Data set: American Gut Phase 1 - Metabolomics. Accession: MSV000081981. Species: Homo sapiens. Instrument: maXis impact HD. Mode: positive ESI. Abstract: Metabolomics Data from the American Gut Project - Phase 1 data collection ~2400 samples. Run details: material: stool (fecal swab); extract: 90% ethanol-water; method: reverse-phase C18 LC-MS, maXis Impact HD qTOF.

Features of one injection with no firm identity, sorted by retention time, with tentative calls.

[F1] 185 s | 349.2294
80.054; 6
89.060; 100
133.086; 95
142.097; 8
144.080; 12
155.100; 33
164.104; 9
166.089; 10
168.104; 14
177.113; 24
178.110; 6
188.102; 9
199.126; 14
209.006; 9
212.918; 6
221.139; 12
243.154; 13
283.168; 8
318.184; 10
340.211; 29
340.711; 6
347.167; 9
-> By mass alone: 144.080 C10H10N+, 142.097 C6H12N3O+, 89.060 C4H9O2+.

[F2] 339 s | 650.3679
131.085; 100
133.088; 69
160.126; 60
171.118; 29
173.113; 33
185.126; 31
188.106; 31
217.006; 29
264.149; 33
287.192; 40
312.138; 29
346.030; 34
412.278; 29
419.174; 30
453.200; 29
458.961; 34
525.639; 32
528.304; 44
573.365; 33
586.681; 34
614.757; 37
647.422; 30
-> By mass alone: 131.085 C10H11+.

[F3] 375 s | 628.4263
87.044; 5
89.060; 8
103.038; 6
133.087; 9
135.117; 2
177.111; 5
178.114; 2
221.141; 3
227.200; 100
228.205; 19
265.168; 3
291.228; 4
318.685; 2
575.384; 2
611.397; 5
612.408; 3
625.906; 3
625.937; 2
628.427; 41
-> Tentative composition C30H62NO12+. This ion alone may not settle the call.
Peak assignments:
628.427: C30H62NO12+ (precursor)
611.397: C30H59O12+ loss of NH3
227.200: C14H27O2+
89.060: C4H9O2+
87.044: C4H7O2+

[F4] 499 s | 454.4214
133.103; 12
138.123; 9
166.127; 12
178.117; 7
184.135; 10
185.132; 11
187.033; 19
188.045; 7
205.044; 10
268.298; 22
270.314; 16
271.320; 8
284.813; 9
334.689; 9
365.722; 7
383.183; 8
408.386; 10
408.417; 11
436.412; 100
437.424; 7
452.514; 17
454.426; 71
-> Neutral losses: H2O to 436.412, CH2O2 to 408.417.

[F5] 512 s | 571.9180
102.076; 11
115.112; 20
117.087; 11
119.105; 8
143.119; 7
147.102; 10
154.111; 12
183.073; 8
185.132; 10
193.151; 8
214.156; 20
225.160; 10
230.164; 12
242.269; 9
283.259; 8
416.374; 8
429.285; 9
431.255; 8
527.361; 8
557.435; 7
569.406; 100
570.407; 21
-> By mass alone: 147.102 C7H15O3+.
